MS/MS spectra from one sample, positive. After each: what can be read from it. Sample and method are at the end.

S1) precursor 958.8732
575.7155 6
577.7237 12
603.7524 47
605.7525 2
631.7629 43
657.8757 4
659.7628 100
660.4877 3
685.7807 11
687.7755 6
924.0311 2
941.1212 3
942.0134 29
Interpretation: Best ion formula, uncertain: C61H116NO6+. A better scan would help confirm this. RT 72.5 min.

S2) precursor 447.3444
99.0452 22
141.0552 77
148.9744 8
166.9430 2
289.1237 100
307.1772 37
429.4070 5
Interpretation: Best ion formula, uncertain: C28H47O4+. A better scan would help confirm this. Some main peaks are unassigned, so the spectrum may be mixed. RT 72.8 min.

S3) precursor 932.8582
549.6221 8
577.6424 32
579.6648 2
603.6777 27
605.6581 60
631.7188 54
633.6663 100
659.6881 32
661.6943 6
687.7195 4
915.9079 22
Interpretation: Composition C59H114NO6+; not identified further. A better scan would help confirm this. RT 72.6 min.

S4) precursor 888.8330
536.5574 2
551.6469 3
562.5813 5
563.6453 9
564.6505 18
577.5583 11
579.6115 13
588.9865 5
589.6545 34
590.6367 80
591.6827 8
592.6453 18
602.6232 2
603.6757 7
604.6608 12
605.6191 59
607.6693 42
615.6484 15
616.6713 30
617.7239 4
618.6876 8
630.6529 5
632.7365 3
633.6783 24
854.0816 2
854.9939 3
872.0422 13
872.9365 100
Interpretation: Peaks explained: 630.6529 C43H84NO+, 618.6876 C43H88N+. Best ion formula, uncertain: C57H110NO5+. RT 72.5 min.

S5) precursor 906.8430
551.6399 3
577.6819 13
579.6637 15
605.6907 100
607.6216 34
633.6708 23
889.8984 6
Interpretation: Best ion formula, uncertain: C57H112NO6+. A better scan would help confirm this. RT 72.5 min.

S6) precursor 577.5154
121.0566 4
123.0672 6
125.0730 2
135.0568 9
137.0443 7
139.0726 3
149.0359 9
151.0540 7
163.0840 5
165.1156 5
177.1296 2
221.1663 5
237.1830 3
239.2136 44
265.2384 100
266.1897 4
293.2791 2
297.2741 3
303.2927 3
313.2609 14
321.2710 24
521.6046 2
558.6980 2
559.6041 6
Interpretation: Composition C37H69O4+; not identified further. A better scan would help confirm this. RT 72.3 min.

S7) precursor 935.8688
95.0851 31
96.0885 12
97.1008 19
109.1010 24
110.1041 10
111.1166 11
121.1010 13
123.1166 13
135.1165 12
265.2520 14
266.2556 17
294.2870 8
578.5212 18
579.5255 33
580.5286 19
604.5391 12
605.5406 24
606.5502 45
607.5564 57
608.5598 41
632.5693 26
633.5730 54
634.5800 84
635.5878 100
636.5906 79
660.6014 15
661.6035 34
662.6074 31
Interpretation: Small ions: 123.1166 C9H15+, 121.1010 C9H13+, 109.1010 C8H13+, 97.1008 C7H13+, 95.0851 C7H11+. RT 72.6 min.

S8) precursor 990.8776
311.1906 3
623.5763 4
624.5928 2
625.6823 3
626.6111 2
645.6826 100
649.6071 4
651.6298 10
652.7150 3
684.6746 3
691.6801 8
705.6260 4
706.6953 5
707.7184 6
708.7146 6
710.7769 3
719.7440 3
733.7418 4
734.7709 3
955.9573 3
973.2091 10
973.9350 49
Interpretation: Best ion formula, uncertain: C65H116NO5+. A better scan would help confirm this. RT 72.8 min.

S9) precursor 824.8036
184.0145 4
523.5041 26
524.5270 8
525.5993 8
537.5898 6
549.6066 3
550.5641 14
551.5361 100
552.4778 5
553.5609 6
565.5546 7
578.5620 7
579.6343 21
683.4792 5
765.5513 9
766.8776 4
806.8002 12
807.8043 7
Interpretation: Best ion formula, uncertain: C52H106NO5+. RT 72.8 min.

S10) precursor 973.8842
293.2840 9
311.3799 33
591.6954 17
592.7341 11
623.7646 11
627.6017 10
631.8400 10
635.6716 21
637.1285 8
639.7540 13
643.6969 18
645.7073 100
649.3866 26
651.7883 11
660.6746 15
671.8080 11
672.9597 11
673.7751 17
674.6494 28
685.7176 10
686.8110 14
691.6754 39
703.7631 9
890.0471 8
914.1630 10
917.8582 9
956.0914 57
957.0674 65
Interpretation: Best ion formula, uncertain: C61H117N2O6+. This ion alone may not settle the call. RT 72.7 min.

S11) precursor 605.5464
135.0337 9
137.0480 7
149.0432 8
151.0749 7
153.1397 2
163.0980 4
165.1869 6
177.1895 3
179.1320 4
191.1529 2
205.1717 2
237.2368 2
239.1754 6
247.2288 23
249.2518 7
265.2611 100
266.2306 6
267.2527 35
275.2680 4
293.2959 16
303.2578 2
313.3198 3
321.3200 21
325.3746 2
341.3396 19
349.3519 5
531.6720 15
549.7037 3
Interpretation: Composition C39H73O4+; not identified further. A better scan would help confirm this. RT 72.6 min.

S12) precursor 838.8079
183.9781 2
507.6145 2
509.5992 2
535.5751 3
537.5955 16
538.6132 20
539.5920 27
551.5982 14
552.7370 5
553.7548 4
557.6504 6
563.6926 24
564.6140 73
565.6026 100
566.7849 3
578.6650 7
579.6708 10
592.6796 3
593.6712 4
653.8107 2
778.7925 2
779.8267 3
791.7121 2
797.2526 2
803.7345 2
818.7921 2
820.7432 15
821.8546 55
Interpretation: Best ion formula, uncertain: C53H106NO5+. What was isolated is the M+2 isotope of that ion. RT 72.3 min.

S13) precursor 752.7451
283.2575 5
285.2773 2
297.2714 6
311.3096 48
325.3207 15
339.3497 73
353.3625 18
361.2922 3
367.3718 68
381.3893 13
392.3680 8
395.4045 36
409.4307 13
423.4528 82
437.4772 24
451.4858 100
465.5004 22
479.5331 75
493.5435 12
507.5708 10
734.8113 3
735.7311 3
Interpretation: Best ion formula, uncertain: C48H98NO4+. RT 72.5 min.

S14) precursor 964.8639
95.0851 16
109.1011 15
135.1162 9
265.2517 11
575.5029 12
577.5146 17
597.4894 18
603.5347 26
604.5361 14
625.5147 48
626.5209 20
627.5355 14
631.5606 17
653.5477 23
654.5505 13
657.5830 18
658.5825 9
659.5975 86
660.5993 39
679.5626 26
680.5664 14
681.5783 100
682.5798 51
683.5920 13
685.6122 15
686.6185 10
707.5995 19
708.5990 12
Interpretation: Best ion formula, uncertain: C63H114NO5+. A better scan would help confirm this. RT 72.7 min.

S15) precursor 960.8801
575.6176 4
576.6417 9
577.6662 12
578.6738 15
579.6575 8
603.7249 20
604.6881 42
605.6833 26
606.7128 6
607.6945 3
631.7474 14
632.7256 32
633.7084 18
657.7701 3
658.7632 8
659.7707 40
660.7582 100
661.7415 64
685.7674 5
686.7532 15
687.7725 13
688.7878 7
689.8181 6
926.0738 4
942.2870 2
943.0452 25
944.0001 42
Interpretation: Best ion formula, uncertain: C61H116NO6+. What was isolated is the M+2 isotope of that ion. RT 72.6 min.

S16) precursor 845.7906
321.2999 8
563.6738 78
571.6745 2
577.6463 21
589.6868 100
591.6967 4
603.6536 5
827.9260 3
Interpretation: Best ion formula, uncertain: C55H105O5+. A better scan would help confirm this. RT 72.5 min.

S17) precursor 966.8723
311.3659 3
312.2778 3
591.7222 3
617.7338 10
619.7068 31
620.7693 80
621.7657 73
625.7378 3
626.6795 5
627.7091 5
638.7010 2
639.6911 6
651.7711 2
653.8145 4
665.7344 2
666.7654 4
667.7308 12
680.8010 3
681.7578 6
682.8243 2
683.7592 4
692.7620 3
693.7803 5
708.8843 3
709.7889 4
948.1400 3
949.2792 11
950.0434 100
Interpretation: Best ion formula, uncertain: C63H114NO5+. What was isolated is the M+2 isotope of that ion. RT 72.8 min.

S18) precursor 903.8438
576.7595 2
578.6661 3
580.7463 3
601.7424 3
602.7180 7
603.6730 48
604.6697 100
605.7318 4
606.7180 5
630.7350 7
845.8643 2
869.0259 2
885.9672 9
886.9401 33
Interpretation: Best ion formula, uncertain: C57H111N2O5+. This ion alone may not settle the call. RT 72.4 min.

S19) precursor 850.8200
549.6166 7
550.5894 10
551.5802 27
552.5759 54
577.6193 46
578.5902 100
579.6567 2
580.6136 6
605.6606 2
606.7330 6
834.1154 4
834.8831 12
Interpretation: Best ion formula, uncertain: C54H108NO5+. A better scan would help confirm this. RT 72.7 min.

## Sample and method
Organism or sample type: Homo sapiens
Acquired on: LTQ Orbitrap Velos
This injection: method: lipidomics, positive mode; time: 7 hours; treatment: MERS-CoV delta35 mutant infection; material: Calu-3 2B4 cells
Data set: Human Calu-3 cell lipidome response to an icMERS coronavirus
